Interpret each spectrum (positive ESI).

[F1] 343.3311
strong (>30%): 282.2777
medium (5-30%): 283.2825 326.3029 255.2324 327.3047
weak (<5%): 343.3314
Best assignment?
Likely formula C20H42N2O2 ([M+H]+, ion C20H43N2O2+). (p = 0.99). Retention time: 7.5 min.
Chance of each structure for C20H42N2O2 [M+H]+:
N-[2-(2-hydroxyethylamino)ethyl]hexadecanamide, CCCCCCCCCCCCCCCC(=O)NCCNCCO (0.30)
CCCCCCCCCCCCCCCC(=O)N(CCN)CCO (in silico) (0.09)
none of these (0.61)
Assigned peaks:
255.2324 C16H31O2+ loss of C4H12N2
282.2777 C18H36NO+ loss of C2H7NO
326.3029 C20H40NO2+ loss of NH3
343.3314 C20H43N2O2+ (precursor)

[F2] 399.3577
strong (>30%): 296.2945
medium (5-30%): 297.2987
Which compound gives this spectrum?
Likely pendecamaine, CCCCCCCCCCCCCCCC(=O)NCCC[N+](C)(C)CC(=O)[O-] or a close isomer (C23H46N2O3, [M+H]+). Likely class: Carboxylic acids and derivatives. (p = 0.80). Retention time: 7.7 min.
Chance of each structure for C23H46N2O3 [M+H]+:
pendecamaine, CCCCCCCCCCCCCCCC(=O)NCCC[N+](C)(C)CC(=O)[O-] (0.80)
none of these (0.20)
Assigned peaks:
296.2945 C19H38NO+ loss of C4H9NO2

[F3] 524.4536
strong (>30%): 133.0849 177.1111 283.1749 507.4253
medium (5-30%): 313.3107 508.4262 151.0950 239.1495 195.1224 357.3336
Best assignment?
Tentatively CCCCCCCCCCCCCCCCOCCOCCOCCOCCOCCOCCO or a related isomer (C28H58O7, [M+NH4]+). Likely class: Organooxygen compounds. (p = 0.52). Retention time: 10.5 min.
Chance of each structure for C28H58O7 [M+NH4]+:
CCCCCCCCCCCCCCCCOCCOCCOCCOCCOCCOCCO (0.41)
none of these (0.59)
Assigned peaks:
151.0950 C6H15O4+
195.1224 C8H19O5+
239.1495 C10H23O6+
283.1749 C12H27O7+
507.4253 C28H59O7+ loss of NH3

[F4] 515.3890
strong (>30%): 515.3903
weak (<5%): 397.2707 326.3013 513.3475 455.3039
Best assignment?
Best ion formula, uncertain: C27H56NaO7+. This ion alone may not settle the call. Retention time: 9.7 min.

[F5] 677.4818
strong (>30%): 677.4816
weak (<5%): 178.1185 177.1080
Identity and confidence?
Tentatively CCCCCCCCCCCCCCOCCOCCOCCOCCOCCOCCOCCOCCOCCOCCO or a related isomer (C34H70O11, [M+Na]+). Likely class: Organooxygen compounds. This ion alone may not settle the call. (p = 0.51). Retention time: 9.5 min.

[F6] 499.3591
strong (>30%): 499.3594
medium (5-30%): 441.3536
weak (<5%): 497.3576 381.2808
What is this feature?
Likely formula C26H52O7 ([M+Na]+, ion C26H52NaO7+). Likely class: Fatty Acyls. This scan alone may not settle the call. (p = 0.74). Retention time: 10.4 min.
Chance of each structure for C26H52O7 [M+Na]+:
CCCCCCCCCCCCCCCC(=O)OCCOCCOCCOCCOCCO (0.33)
CCCCCCCCOCCOCCOCCOCCOCCOC(=O)CCCCCCC (0.05)
none of these (0.62)
Assigned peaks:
381.2808 C19H41O7+ loss of C7H11Na

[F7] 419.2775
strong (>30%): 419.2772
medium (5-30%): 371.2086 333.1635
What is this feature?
Best ion formula, uncertain: C23H40NaO5+. This ion alone may not settle the call. Retention time: 8.5 min.

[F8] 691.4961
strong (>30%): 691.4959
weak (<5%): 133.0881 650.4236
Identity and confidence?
Best ion formula, uncertain: C35H72NaO11+. This ion alone may not settle the call. Retention time: 9.9 min.

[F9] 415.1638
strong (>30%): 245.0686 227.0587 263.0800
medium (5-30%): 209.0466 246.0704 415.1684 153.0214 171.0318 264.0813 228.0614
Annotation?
Formula candidates: C17H27N4O6S+, score 0.08. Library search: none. Retention time: 4.3 min.

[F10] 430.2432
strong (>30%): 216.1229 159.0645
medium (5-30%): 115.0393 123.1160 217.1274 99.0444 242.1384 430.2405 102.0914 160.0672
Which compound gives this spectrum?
[M+H]+ of C21H35NO8, probably COC(=O)CCC(=O)OCCN1C(C)(C)CC(OC(=O)CCC(=O)OC)CC1(C)C. Likely class: Carboxylic acids and derivatives. (p = 0.78). Retention time: 4.1 min.
Chance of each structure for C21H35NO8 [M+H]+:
COC(=O)CCC(=O)OCCN1C(C)(C)CC(OC(=O)CCC(=O)OC)CC1(C)C (0.78)
none of these (0.22)
Assigned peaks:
99.0444 C5H7O2+
102.0914 C5H12NO+
115.0393 C5H7O3+ (piece *C(=O)CCC(=O)OC)
123.1160 C9H15+
159.0645 C7H11O4+ (piece *CCOC(=O)CCC(=O)OC)
216.1229 C10H18NO4+
242.1384 C12H20NO4+ loss of C9H16O4
430.2405 C21H36NO8+ (precursor)

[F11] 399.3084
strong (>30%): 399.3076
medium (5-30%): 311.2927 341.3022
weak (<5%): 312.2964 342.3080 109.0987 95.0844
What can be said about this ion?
Tentatively 2-[2-[2-(2-tridecan-7-yloxyethoxy)ethoxy]ethoxy]ethanol, CCCCCCC(CCCCCC)OCCOCCOCCOCCO or a related isomer (C21H44O5, [M+Na]+). Likely class: Organooxygen compounds. This ion alone may not settle the call. (p = 0.51). Retention time: 9.1 min.
Assigned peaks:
311.2927 C20H39O2+ loss of CH5NaO3
341.3022 C21H41O3+ loss of H3NaO2
399.3076 C21H44NaO5+ (precursor)

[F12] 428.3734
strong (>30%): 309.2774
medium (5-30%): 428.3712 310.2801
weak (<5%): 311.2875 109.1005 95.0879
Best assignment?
Tentatively CCCCCCCCC=CCCCCCCCC(=O)OCC[N+](C)(CCO)CCO or a related isomer (C25H50NO4, [M]+). (p = 0.59). Retention time: 8.3 min.
Chance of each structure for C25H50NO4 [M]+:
CCCCCCCCC=CCCCCCCCC(=O)OCC[N+](C)(CCO)CCO (0.59)
none of these (0.41)
Assigned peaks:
109.1005 C8H13+
309.2774 C20H37O2+ loss of C5H13NO2
428.3712 C25H50NO4+ (precursor)

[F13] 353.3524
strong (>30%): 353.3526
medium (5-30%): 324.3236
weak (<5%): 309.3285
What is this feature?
Best ion formula, uncertain: C22H45N2O+. (p = 0.69). Retention time: 8.5 min.
Chance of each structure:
2-(2-heptadecyl-4,5-dihydroimidazol-1-yl)ethanol, CCCCCCCCCCCCCCCCCC1=NCCN1CCO as [M+H]+ (0.39)
1-(2-heptadecyl-4,5-dihydroimidazol-1-yl)ethanol, CCCCCCCCCCCCCCCCCC1=NCCN1C(C)O as [M+H]+ (0.07)
CCCCCCCCCCCCCCCC1=NCC[N+]1(CC)CCO as [M]+ (0.04)
none of these (0.50)
Assigned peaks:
309.3285 C20H41N2+ loss of C2H4O
324.3236 C21H42NO+ loss of CH3N
353.3526 C22H45N2O+ (precursor)

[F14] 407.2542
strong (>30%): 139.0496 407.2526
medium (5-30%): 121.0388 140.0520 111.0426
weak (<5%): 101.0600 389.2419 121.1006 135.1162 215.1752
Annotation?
Best ion formula, uncertain: C22H35N2O5+. (p = 0.60). Retention time: 6.0 min.
Assigned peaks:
101.0600 C5H9O2+
111.0426 C6H7O2+
121.0388 C6H5N2O+
139.0496 C6H7N2O2+
389.2419 C22H33N2O4+ loss of H2O
407.2526 C22H35N2O5+ (precursor)

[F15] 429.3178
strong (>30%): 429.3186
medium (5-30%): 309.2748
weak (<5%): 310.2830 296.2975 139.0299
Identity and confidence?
Likely Laureth-5, CCCCCCCCCCCCOCCOCCOCCOCCOCCO or a close isomer (C22H46O6, [M+Na]+). This ion alone may not settle the call. (p = 0.71). Retention time: 8.5 min.
Assigned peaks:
309.2748 C18H38NaO2+ loss of C4H8O4
429.3186 C22H46NaO6+ (precursor)

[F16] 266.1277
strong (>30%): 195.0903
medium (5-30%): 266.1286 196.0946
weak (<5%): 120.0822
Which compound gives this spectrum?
Likely formula C16H15N3O ([M+H]+, ion C16H16N3O+). (p = 0.79). Retention time: 3.5 min.
Assigned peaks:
195.0903 C13H11N2+ loss of C3H5NO
266.1286 C16H16N3O+ (precursor)

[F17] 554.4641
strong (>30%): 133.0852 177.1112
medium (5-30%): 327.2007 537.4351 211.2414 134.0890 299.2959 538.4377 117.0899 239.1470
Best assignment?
Tentatively CCCCCCCCCCCCCCCOCCOCCOCCOCCOCCOCCOCCO or a related isomer (C29H60O8, [M+NH4]+). (p = 0.54). Retention time: 10.0 min.
Chance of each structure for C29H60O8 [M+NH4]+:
CCCCCCCCCCCCCCCOCCOCCOCCOCCOCCOCCOCCO (0.54)
none of these (0.46)
Assigned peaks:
117.0899 C6H13O2+
211.2414 C15H31+
239.1470 C10H23O6+
299.2959 C19H39O2+
327.2007 C14H31O8+
537.4351 C29H61O8+ loss of NH3

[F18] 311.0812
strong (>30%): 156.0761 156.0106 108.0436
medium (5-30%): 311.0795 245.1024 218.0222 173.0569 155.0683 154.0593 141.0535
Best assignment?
[M+H]+ of C12H14N4O4S, probably Sulfadimethoxine, COc1cc(NS(=O)(=O)c2ccc(N)cc2)nc(OC)n1. Likely class: Benzene and substituted derivatives. (p = 0.78). Retention time: 4.7 min.
Chance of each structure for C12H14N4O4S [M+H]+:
Sulfadimethoxine, COc1cc(NS(=O)(=O)c2ccc(N)cc2)nc(OC)n1 (0.78)
sulphamoprine, COc1cc(OC)nc(NS(=O)(=O)c2ccc(N)cc2)n1 (0.09)
Sulfadoxine, COc1ncnc(NS(=O)(=O)c2ccc(N)cc2)c1OC (0.05)
none of these (0.08)
Assigned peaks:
108.0436 C6H6NO+
141.0535 C7H9O3+ loss of C5H6N4OS
154.0593 C6H8N3O2+ (piece *Nc1cc(OC)nc(OC)n1)
156.0106 C6H6NO2S+ (piece *S(=O)(=O)c1ccc(N)cc1)
156.0761 C6H10N3O2+ (piece *Nc1cc(OC)nc(OC)n1)
173.0569 C6H9N2O4+ loss of C6H6N2S
218.0222 C6H8N3O4S+ (piece *S(=O)(=O)Nc1cc(OC)nc(OC)n1)
245.1024 C12H13N4O2+ loss of H2O2S
311.0795 C12H15N4O4S+ (precursor)

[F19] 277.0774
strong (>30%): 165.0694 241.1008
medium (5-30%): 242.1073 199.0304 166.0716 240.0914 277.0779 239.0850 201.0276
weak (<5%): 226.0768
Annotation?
[M+H-H2O]+ of C19H15ClO, probably (2-Chlorophenyl)diphenylmethanol, OC(c1ccccc1)(c1ccccc1)c1ccccc1Cl. (p = 0.76). Retention time: 5.8 min.
Chance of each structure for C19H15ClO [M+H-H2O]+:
(2-Chlorophenyl)diphenylmethanol, OC(c1ccccc1)(c1ccccc1)c1ccccc1Cl (0.76)
none of these (0.24)
Assigned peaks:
165.0694 C13H9+ loss of C6H5Cl
199.0304 C13H8Cl+ loss of C6H6
241.1008 C19H13+ loss of HCl
277.0779 C19H14Cl+ (precursor)

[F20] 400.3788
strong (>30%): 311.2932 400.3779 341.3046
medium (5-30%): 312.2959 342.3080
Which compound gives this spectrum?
Likely formula C24H50NO3 ([M]+, ion C24H50NO3+). (p = 0.81). Retention time: 9.1 min.
Assigned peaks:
311.2932 C20H39O2+ loss of C4H11NO
341.3046 C21H41O3+ loss of C3H9N
400.3779 C24H50NO3+ (precursor)

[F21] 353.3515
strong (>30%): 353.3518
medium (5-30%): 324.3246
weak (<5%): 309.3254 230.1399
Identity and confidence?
Likely formula C22H44N2O ([M+H]+, ion C22H45N2O+). (p = 0.74). Retention time: 8.5 min.
Chance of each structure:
2-(2-heptadecyl-4,5-dihydroimidazol-1-yl)ethanol, CCCCCCCCCCCCCCCCCC1=NCCN1CCO as [M+H]+ (0.43)
CCCCCCCCCCCCCCCC1=NCC[N+]1(CC)CCO as [M]+ (0.04)
none of these (0.53)
Assigned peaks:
309.3254 C20H41N2+ loss of C2H4O
324.3246 C21H42NO+ loss of CH3N
353.3518 C22H45N2O+ (precursor)

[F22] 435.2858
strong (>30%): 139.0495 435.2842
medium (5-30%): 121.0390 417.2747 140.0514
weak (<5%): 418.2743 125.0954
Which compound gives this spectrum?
Likely formula C24H38N2O5 ([M+H]+, ion C24H39N2O5+). (p = 0.83). Retention time: 6.4 min.
Chance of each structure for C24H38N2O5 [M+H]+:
O=C(O)CCCCCCCCCCCCCCCCC(=O)Nc1ncccc1C(=O)O (in silico) (0.11)
none of these (0.89)
Assigned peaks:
121.0390 C6H5N2O+
139.0495 C6H7N2O2+
417.2747 C24H37N2O4+ loss of H2O
435.2842 C24H39N2O5+ (precursor)

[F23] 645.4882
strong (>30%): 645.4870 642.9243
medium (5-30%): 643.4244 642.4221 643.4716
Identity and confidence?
Best ion formula, uncertain: C34H70NaO9+. This ion alone may not settle the call. Retention time: 10.8 min.

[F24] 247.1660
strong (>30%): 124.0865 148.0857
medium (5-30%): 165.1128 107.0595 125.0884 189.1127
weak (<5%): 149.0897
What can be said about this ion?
Best ion formula, uncertain: C12H19N6+. (p = 0.74). Retention time: 14.3 min.
Assigned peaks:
107.0595 C6H7N2+ loss of C6H12N4
124.0865 C6H10N3+ loss of C6H9N3
148.0857 C8H10N3+ loss of C4H9N3
165.1128 C8H13N4+ loss of C4H6N2
189.1127 C10H13N4+ loss of C2H6N2

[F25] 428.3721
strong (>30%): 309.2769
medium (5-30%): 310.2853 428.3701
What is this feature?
Composition C25H50NO4+; not identified further. (p = 0.98). Retention time: 8.3 min.
Chance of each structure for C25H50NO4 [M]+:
CCCCCCCCC=CCCCCCCCC(=O)OCC[N+](C)(CCO)CCO (0.23)
none of these (0.77)
Assigned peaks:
309.2769 C20H37O2+ loss of C5H13NO2
428.3701 C25H50NO4+ (precursor)

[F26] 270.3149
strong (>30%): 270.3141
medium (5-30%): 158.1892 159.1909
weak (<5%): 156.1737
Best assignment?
[M]+ of C18H40N, probably Dimethyldioctylammonium, CCCCCCCC[N+](C)(C)CCCCCCCC. Likely class: Organonitrogen compounds. (p = 0.83). Retention time: 7.3 min.
Chance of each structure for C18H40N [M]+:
Dimethyldioctylammonium, CCCCCCCC[N+](C)(C)CCCCCCCC (0.83)
none of these (0.17)
Assigned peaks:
156.1737 C10H22N+ loss of C8H18
158.1892 C10H24N+ loss of C8H16
270.3141 C18H40N+ (precursor)

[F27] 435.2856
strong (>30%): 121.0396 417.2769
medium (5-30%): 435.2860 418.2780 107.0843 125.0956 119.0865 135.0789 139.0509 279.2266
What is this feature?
Precursor loses H2O to 417.2769. Formula candidates: C24H39N2O5+, score 0.80. Top candidate: [M+H]+ of C24H38N2O5. Assuming C24H39N2O5+: peaks explained: 417.2769 C24H37N2O4+, 279.2266 C13H31N2O4+, 139.0509 C6H7N2O2+, 135.0789 C9H11O+, 125.0956 C8H13O+, 121.0396 C6H5N2O+, 119.0865 C9H11+, 107.0843 C8H11+. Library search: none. Retention time: 6.9 min.

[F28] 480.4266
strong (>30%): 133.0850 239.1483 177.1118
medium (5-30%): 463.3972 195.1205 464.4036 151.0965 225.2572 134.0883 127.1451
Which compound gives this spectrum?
Tentatively 2-[2-[2-[2-(2-hexadecoxyethoxy)ethoxy]ethoxy]ethoxy]ethanol, CCCCCCCCCCCCCCCCOCCOCCOCCOCCOCCO or a related isomer (C26H54O6, [M+NH4]+). Likely class: Organooxygen compounds. (p = 0.50). Retention time: 10.6 min.
Chance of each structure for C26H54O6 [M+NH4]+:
2-[2-[2-[2-(2-hexadecoxyethoxy)ethoxy]ethoxy]ethoxy]ethanol, CCCCCCCCCCCCCCCCOCCOCCOCCOCCOCCO (0.50)
none of these (0.50)
Assigned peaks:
151.0965 C6H15O4+
195.1205 C8H19O5+
225.2572 C16H33+
239.1483 C10H23O6+
463.3972 C26H55O6+ loss of NH3

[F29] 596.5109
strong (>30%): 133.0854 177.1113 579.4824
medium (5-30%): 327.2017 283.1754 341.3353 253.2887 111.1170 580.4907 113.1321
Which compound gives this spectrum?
Tentatively CCCCCCCCCCCCCCCCCCOCCOCCOCCOCCOCCOCCOCCO or a related isomer (C32H66O8, [M+NH4]+). (p = 0.52). Retention time: 11.3 min.
Chance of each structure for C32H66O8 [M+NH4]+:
CCCCCCCCCCCCCCCCCCOCCOCCOCCOCCOCCOCCOCCO (0.52)
none of these (0.48)
Assigned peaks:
111.1170 C8H15+
113.1321 C8H17+
253.2887 C18H37+
283.1754 C12H27O7+
327.2017 C14H31O8+
579.4824 C32H67O8+ loss of NH3

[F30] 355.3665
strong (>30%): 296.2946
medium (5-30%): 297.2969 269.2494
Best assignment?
Tentatively 3-(hexadecanoylamino)propyl-trimethylazanium, CCCCCCCCCCCCCCCC(=O)NCCC[N+](C)(C)C or a related isomer (C22H47N2O, [M]+). Likely class: Fatty Acyls. (p = 0.51). Retention time: 7.8 min.
Chance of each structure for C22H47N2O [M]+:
3-(hexadecanoylamino)propyl-trimethylazanium, CCCCCCCCCCCCCCCC(=O)NCCC[N+](C)(C)C (0.51)
none of these (0.49)
Assigned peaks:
296.2946 C19H38NO+ loss of C3H9N

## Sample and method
Study organism: Homo sapiens
MS platform: maXis
Health: no asthma
Material: child mattress dust
Title: Mattress Dust
